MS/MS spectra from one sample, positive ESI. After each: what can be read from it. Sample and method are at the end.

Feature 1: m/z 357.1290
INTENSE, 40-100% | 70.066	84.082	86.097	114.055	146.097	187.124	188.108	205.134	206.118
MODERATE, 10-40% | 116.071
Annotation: By mass alone: 146.097 C10H12N+, 116.071 C5H10NO2+, 114.055 C5H8NO2+, 86.097 C5H12N+, 84.082 C5H10N+, 70.066 C4H8N+. Often a marker: 86.097 (leucine or isoleucine immonium), 84.082 (lysine or pipecolate immonium), 70.066 (proline immonium); isomers are possible. Candidate ion formulas, none certain: C15H21N2O8+, score 0.29. Eluted at 9.1 min.

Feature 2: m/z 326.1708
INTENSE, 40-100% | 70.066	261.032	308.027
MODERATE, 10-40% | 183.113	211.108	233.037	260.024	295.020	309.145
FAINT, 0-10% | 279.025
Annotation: Likely formula C15H23N3O5 ([M+H]+, ion C15H24N3O5+). Eluted at 8.9 min.

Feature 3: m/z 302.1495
INTENSE, 40-100% | 86.097 [C5H12N+]	89.060	143.118 [C7H15N2O+ (C9H5NO2 lost)]	159.092 [C10H11N2+ (C6H9NO3 lost)]	285.124 [C16H17N2O3+ (NH3 lost)]
MODERATE, 10-40% | 90.064	116.071 [C5H10NO2+ (C11H10N2O lost)]	133.086	134.090	170.060 [C11H8NO+ (C5H12N2O2 lost)]
Annotation: Likely trp-pro, NC(Cc1c[nH]c2ccccc12)C(=O)N1CCCC1C(=O)O or a close isomer (C16H19N3O3, [M+H]+). Class: Carboxylic acids and derivatives. Eluted at 9.1 min.
Ranked candidates for C16H19N3O3 [M+H]+: trp-pro, NC(Cc1c[nH]c2ccccc12)C(=O)N1CCCC1C(=O)O (0.77) | none of these (0.23)

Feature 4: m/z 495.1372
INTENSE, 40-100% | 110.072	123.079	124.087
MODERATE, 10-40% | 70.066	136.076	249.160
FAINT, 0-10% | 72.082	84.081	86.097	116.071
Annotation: By mass alone: 116.071 C5H10NO2+, 86.097 C5H12N+, 84.081 C5H10N+, 72.082 C4H10N+, 70.066 C4H8N+. Candidate ion formulas, none certain: C20H23N4O11+, score 0.12. Eluted at 8.9 min.

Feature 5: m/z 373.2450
INTENSE, 40-100% | 86.097 [C5H12N+]	132.102 [C6H14NO2+]	196.145 [C10H18N3O+ (C7H15NO4 lost)]	197.129 [C10H17N2O2+ (C7H16N2O3 lost)]	355.234 [C17H31N4O4+ (H2O lost)]
MODERATE, 10-40% | 70.066 [C4H8N+]	84.081 [C5H10N+]	129.066 [C5H9N2O2+]	214.155 [C10H20N3O2+ (C7H13NO3 lost)]	224.140 [C11H18N3O2+ (C6H15NO3 lost)]
Annotation: [M+H]+ of C17H32N4O5; a weak lead is Gln-Leu-Ile, CCC(C)C(NC(=O)C(CC(C)C)NC(=O)C(N)CCC(N)=O)C(=O)O or something close to it. Eluted at 8.9 min.
Ranked candidates for C17H32N4O5 [M+H]+: Gln-Ile-Leu, CCC(C)C(NC(=O)C(N)CCC(N)=O)C(=O)NC(CC(C)C)C(=O)O (0.08) | Gln-Leu-Ile, CCC(C)C(NC(=O)C(CC(C)C)NC(=O)C(N)CCC(N)=O)C(=O)O (0.05) | Gln-Leu-Leu, CC(C)CC(NC(=O)C(CC(C)C)NC(=O)C(N)CCC(N)=O)C(=O)O (0.05) | none of these (0.82)

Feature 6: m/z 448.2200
INTENSE, 40-100% | 70.066 [C4H8N+]	251.139 [C13H19N2O3+ (C8H11N3O3 lost)]
MODERATE, 10-40% | 84.082 [C5H10N+]	86.097 [C5H12N+]	148.112 [C10H14N+]	173.093 [C7H13N2O3+]	192.102 [C11H14NO2+]
FAINT, 0-10% | 110.072 [C5H8N3+]	116.071 [C5H10NO2+]	213.124 [C10H17N2O3+]
Annotation: Tentative composition C21H30N5O6+. Eluted at 8.8 min.

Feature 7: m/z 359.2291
INTENSE, 40-100% | 70.066 [C4H8N+]	86.097 [C5H12N+]	200.140 [C9H18N3O2+ (C7H13NO3 lost)]
MODERATE, 10-40% | 84.081 [C5H10N+]	120.081 [C8H10N+]	141.103 [C7H13N2O+]	155.118 [C8H15N2O+]	183.113 [C9H15N2O2+ (C7H16N2O3 lost)]	213.124 [C10H17N2O3+ (C6H14N2O2 lost)]	217.134 [C13H17N2O+ (C3H14N2O4 lost)]
Annotation: [M+H]+ of C16H30N4O5; a weak lead is Asn-Leu-Ile, CCC(C)C(NC(=O)C(CC(C)C)NC(=O)C(N)CC(N)=O)C(=O)O or something close to it. Class: Polypeptides. Eluted at 9.0 min.

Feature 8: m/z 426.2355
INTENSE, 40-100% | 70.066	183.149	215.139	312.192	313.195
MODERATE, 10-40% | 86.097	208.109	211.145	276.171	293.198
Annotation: By mass alone: 86.097 C5H12N+, 70.066 C4H8N+. Often a marker: 86.097 (leucine or isoleucine immonium), 70.066 (proline immonium); isomers are possible. Eluted at 8.9 min.

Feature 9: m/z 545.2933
INTENSE, 40-100% | 116.071 [C5H10NO2+]	120.081 [C8H10N+]	263.140 [C14H19N2O3+]
MODERATE, 10-40% | 70.066 [C4H8N+]	86.097 [C5H12N+]	123.056 [C6H7N2O+]	195.113 [C10H15N2O2+]	213.124 [C10H17N2O3+]	244.093 [C9H14N3O5+]	310.177 [C15H24N3O4+]
Annotation: Likely formula C23H40N6O9 ([M+H]+, ion C23H41N6O9+). This scan alone may not settle the call. Eluted at 9.0 min.

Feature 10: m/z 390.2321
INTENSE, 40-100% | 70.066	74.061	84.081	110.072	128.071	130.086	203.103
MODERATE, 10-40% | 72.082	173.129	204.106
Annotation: Likely formula C18H32N2O7 ([M+H]+, ion C18H33N2O7+). Class: Carboxylic acids and derivatives. What was isolated is the M+1 isotope of that ion. Eluted at 8.9 min.

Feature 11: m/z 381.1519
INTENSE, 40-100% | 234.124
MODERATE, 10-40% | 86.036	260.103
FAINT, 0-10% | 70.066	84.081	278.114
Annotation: By mass alone: 84.081 C5H10N+. Eluted at 9.0 min.

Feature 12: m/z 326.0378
INTENSE, 40-100% | 70.066 [C4H8N+]	233.037 [C9H7N5OS+•]	261.032 [C10H7N5O2S+•]	308.027 [C11H10N5O2S2+ (H2O lost)]	326.038 [C11H12N5O3S2+ (precursor)]
MODERATE, 10-40% | 183.113	232.029 [C9H6N5OS+ (C2H6O2S lost)]	246.045 [C10H8N5OS+ (CH4O2S lost)]	260.024 [C10H6N5O2S+ (CH6OS lost)]	295.020 [C10H9N5O2S2+•]
Annotation: [M+H]+ of C11H11N5O3S2; best candidate, uncertain: Urothion, CSc1c(C(O)CO)sc2nc3nc(N)[nH]c(=O)c3nc12. Eluted at 8.9 min.
Ranked candidates for C11H11N5O3S2 [M+H]+: Urothion, CSc1c(C(O)CO)sc2nc3nc(N)[nH]c(=O)c3nc12 (0.56) | none of these (0.44)

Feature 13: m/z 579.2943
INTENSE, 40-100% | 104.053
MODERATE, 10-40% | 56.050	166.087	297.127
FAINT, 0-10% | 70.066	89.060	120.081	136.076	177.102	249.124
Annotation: By mass alone: 120.081 C8H10N+, 89.060 C4H9O2+, 70.066 C4H8N+, 56.050 C3H6N+. Eluted at 9.0 min.

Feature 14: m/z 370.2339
INTENSE, 40-100% | 370.234 [C18H32N3O5+ (precursor)]
MODERATE, 10-40% | 110.072 [C5H8N3+]	156.077 [C6H10N3O2+]	162.055 [C9H8NO2+]	324.229 [C17H30N3O3+ (CH2O2 lost)]
FAINT, 0-10% | 70.066 [C4H8N+]	84.081 [C5H10N+]	112.087 [C5H10N3+]	190.050 [C10H8NO3+ (C8H24N2O2 lost)]	208.061
Annotation: Tentative composition C18H32N3O5+. This scan alone may not settle the call. Eluted at 8.9 min.

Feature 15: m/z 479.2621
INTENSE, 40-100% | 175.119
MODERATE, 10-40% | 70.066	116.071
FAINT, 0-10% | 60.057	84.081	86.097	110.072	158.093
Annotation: By mass alone: 158.093 C6H12N3O2+, 116.071 C5H10NO2+, 86.097 C5H12N+, 84.081 C5H10N+, 70.066 C4H8N+. Often a marker: 70.066 (proline immonium); isomers are possible. Eluted at 8.9 min.

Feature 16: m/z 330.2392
INTENSE, 40-100% | 72.082 [C4H10N+]	86.097 [C5H12N+]	185.165 [C10H21N2O+ (C6H11NO3 lost)]
MODERATE, 10-40% | 70.066 [C4H8N+]	84.081 [C5H10N+]	116.071 [C5H10NO2+]	213.160 [C11H21N2O2+ (C5H11NO2 lost)]	231.171 [C11H23N2O3+ (C5H9NO lost)]
FAINT, 0-10% | 110.072 [C5H8N3+]	217.156 [C10H21N2O3+ (C6H11NO lost)]
Annotation: Likely formula C16H31N3O4 ([M+H]+, ion C16H32N3O4+). Eluted at 8.9 min.
Ranked candidates for C16H31N3O4 [M+H]+: Leu-Val-Val, CC(C)CC(N)C(=O)NC(C(=O)NC(C(=O)O)C(C)C)C(C)C (0.11) | Ile-Val-Val, CCC(C)C(N)C(=O)NC(C(=O)NC(C(=O)O)C(C)C)C(C)C (0.05) | Val-Ile-Val, CCC(C)C(NC(=O)C(N)C(C)C)C(=O)NC(C(=O)O)C(C)C (0.05) | Val-Leu-Val, CC(C)CC(NC(=O)C(N)C(C)C)C(=O)NC(C(=O)O)C(C)C (0.03) | none of these (0.76)

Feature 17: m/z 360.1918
INTENSE, 40-100% | 70.066 [C4H8N+]	213.124 [C10H17N2O3+ (C9H9NO lost)]	217.134 [C13H17N2O+ (C6H9NO3 lost)]
MODERATE, 10-40% | 86.097 [C5H12N+]	116.071 [C5H10NO2+]	120.081 [C8H10N+]
FAINT, 0-10% | 84.081 [C5H10N+]	229.155 [C11H21N2O3+ (C8H5NO lost)]	245.129 [C14H17N2O2+ (C5H9NO2 lost)]	247.130
Annotation: [M+H]+ of C19H25N3O4; a weak lead is Phe-Pro-Pro, NC(Cc1ccccc1)C(=O)N1CCCC1C(=O)N1CCCC1C(=O)O or something close to it. Class: Polypeptides. This scan alone may not settle the call. Eluted at 9.0 min.
Ranked candidates for C19H25N3O4 [M+H]+: Phe-Pro-Pro, NC(Cc1ccccc1)C(=O)N1CCCC1C(=O)N1CCCC1C(=O)O (0.67) | none of these (0.33)

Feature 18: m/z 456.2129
INTENSE, 40-100% | 206.118 [C12H16NO2+]	277.191 [C16H25N2O2+ (C8H5NO4 lost)]	294.217	315.134 [C17H19N2O4+ (C7H11NO2 lost)]
MODERATE, 10-40% | 72.081 [C4H10N+]	163.039 [C9H7O3+]	223.144 [C12H19N2O2+]	269.129 [C16H17N2O2+ (C8H13NO4 lost)]	428.218 [C23H30N3O5+ (CO lost)]
FAINT, 0-10% | 298.107 [C17H16NO4+ (C7H14N2O2 lost)]
Annotation: Ion formula C24H30N3O6+; adduct and structure open. Class: Carboxylic acids and derivatives. Eluted at 9.0 min.

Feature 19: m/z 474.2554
INTENSE, 40-100% | 70.066 [C4H8N+]	86.097 [C5H12N+]	102.055 [C4H8NO2+]	185.092 [C8H13N2O3+]	186.124 [C8H16N3O2+]	213.087 [C9H13N2O4+]	243.134 [C11H19N2O4+]	345.131 [C14H21N2O8+ (C6H15N3 lost)]
MODERATE, 10-40% | 200.140 [C9H18N3O2+]	327.121 [C14H19N2O7+ (C6H17N3O lost)]
Annotation: Likely formula C20H35N5O8 ([M+H]+, ion C20H36N5O8+). This scan alone may not settle the call. Eluted at 9.0 min.

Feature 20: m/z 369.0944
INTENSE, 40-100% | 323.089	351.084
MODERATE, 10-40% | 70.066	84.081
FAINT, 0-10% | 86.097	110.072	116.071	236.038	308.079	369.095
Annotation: Mass differences fit H2O to 351.084, CH2O2 to 323.089. By mass alone: 116.071 C5H10NO2+, 86.097 C5H12N+, 84.081 C5H10N+, 70.066 C4H8N+. Eluted at 9.0 min.

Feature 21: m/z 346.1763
INTENSE, 40-100% | 187.144 [C9H19N2O2+ (C9H5NO2 lost)]	201.124 [C9H17N2O3+ (C9H7NO lost)]
MODERATE, 10-40% | 84.081 [C5H10N+]	86.097 [C5H12N+]	101.071 [C4H9N2O+]	113.108 [C6H13N2+]	128.071 [C6H10NO2+]	155.118 [C8H15N2O+ (C10H9NO3 lost)]	328.166 [C18H22N3O3+ (H2O lost)]
FAINT, 0-10% | 346.176 [C18H24N3O4+ (precursor)]
Annotation: Likely formula C18H23N3O4 ([M+H]+, ion C18H24N3O4+). Eluted at 8.9 min.
Ranked candidates for C18H23N3O4 [M+H]+: CC(=O)NC(CCCCNCC(=O)c1c[nH]c2ccccc12)C(=O)O (in silico) (0.13) | none of these (0.87)

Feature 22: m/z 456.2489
INTENSE, 40-100% | 206.118 [C12H16NO2+]	277.191 [C16H25N2O2+ (C9H9NO3 lost)]	294.217 [C16H28N3O2+ (C9H6O3 lost)]	315.134 [C17H19N2O4+ (C8H15NO lost)]
MODERATE, 10-40% | 72.081 [C4H10N+]	163.039 [C9H7O3+]	223.144 [C12H19N2O2+]	269.129 [C16H17N2O2+ (C9H17NO3 lost)]
FAINT, 0-10% | 298.107 [C17H16NO4+ (C8H18N2O lost)]	456.250 [C25H34N3O5+ (precursor)]
Annotation: Tentative composition C25H34N3O5+. Eluted at 9.0 min.
Ranked candidates for C25H33N3O5 [M+H]+: NCCCCN(CCCNC(=O)CCc1ccc(O)cc1)C(=O)C=Cc1ccc(O)c(O)c1 (in silico) (0.08) | O=C(C=Cc1ccc(O)c(O)c1)NCCCCNCCCNC(=O)CCc1ccc(O)cc1 (in silico) (0.03) | none of these (0.89)

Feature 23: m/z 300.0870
INTENSE, 40-100% | 300.087 [C16H14NO5+ (precursor)]
MODERATE, 10-40% | 254.082 [C15H12NO3+ (CH2O2 lost)]
FAINT, 0-10% | 70.066 [C4H8N+]	84.082	86.097	88.040 [C3H6NO2+]	110.072	116.071	157.134	193.139
Annotation: Tentative composition C16H14NO5+. The call may need more than this one scan. Eluted at 8.8 min.

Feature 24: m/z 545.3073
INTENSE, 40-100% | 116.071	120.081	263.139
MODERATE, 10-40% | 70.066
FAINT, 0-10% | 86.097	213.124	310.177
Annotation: By mass alone: 120.081 C8H10N+, 116.071 C5H10NO2+, 86.097 C5H12N+, 70.066 C4H8N+. Often a marker: 120.081 (phenylalanine immonium); isomers are possible. Eluted at 9.0 min.

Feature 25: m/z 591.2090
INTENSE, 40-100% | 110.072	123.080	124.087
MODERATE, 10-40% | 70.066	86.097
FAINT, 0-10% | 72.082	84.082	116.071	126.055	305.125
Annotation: By mass alone: 116.071 C5H10NO2+, 86.097 C5H12N+, 84.082 C5H10N+, 72.082 C4H10N+, 70.066 C4H8N+. Often a marker: 70.066 (proline immonium); isomers are possible. Eluted at 9.0 min.

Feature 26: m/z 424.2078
INTENSE, 40-100% | 136.076 [C8H10NO+]	265.119 [C13H17N2O4+ (C7H13NO3 lost)]
MODERATE, 10-40% | 70.066 [C4H8N+]	86.097 [C5H12N+]	123.056 [C6H7N2O+]	197.129 [C10H17N2O2+]	202.087 [C12H12NO2+]	243.134 [C11H19N2O4+ (C9H11NO3 lost)]	293.114 [C14H17N2O5+ (C6H13NO2 lost)]
FAINT, 0-10% | 102.055 [C4H8NO2+]
Annotation: [M+H]+ of C20H29N3O7; a weak lead is Tyr-Leu-Glu, CC(C)CC(NC(=O)C(N)Cc1ccc(O)cc1)C(=O)NC(CCC(=O)O)C(=O)O or something close to it. Eluted at 9.0 min.

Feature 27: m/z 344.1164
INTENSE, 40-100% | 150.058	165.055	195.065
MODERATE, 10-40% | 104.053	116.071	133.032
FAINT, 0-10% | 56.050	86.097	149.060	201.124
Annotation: Candidate ion formulas, none certain: C15H22NO6S+, score 0.66. The first would be C15H21NO6S as [M+H]+. Assuming C15H22NO6S+: assigned ions: 195.065 C10H11O4+, 165.055 C9H9O3+, 150.058 C5H12NO2S+, 149.060 C9H9O2+, 133.032 C5H9O2S+, 116.071 C5H10NO2+, 104.053 C4H10NS+, 86.097 C5H12N+, 56.050 C3H6N+. Eluted at 9.0 min.

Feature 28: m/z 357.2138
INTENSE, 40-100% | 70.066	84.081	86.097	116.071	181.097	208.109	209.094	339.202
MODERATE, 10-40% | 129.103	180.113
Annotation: Candidate ion formulas, none certain: C16H29N4O5+, score 0.86. The first would be C16H28N4O5 as [M+H]+. Assuming C16H29N4O5+: fragments: 339.202 C16H27N4O4+, 209.094 C10H13N2O3+, 208.109 C10H14N3O2+, 181.097 C9H13N2O2+, 180.113 C9H14N3O+, 129.103 C6H13N2O+, 116.071 C5H10NO2+, 86.097 C5H12N+, 84.081 C5H10N+, 70.066 C4H8N+. Eluted at 8.9 min.

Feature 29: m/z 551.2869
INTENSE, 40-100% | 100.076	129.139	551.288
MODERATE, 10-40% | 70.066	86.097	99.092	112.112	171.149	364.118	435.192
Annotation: By mass alone: 129.139 C7H17N2+, 112.112 C7H14N+, 99.092 C5H11N2+, 86.097 C5H12N+, 70.066 C4H8N+. Often a marker: 86.097 (leucine or isoleucine immonium), 70.066 (proline immonium); isomers are possible. Candidate ion formulas, none certain: C30H39N4O6+, score 0.43. Eluted at 8.9 min.

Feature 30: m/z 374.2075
INTENSE, 40-100% | 374.208 [C20H28N3O4+ (precursor)]
MODERATE, 10-40% | 245.129 [C14H17N2O2+ (C6H11NO2 lost)]	329.186 [C19H25N2O3+ (CH3NO lost)]
FAINT, 0-10% | 70.066 [C4H8N+]	84.081 [C5H10N+]	86.097 [C5H12N+]	97.077 [C5H9N2+]	116.071 [C5H10NO2+]	130.087 [C6H12NO2+]
Annotation: Tentative composition C20H28N3O4+. Eluted at 9.0 min.

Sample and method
Organism or sample type: Mus musculus
Instrument: Q-Exactive
Study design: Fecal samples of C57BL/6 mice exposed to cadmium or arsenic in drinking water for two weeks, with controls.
Sample metadata: strain: C57BL/6; time: 2 weeks exposure; medium: drinking water; material: feces; method: nanoLC Q-Exactive positive DDA
Study: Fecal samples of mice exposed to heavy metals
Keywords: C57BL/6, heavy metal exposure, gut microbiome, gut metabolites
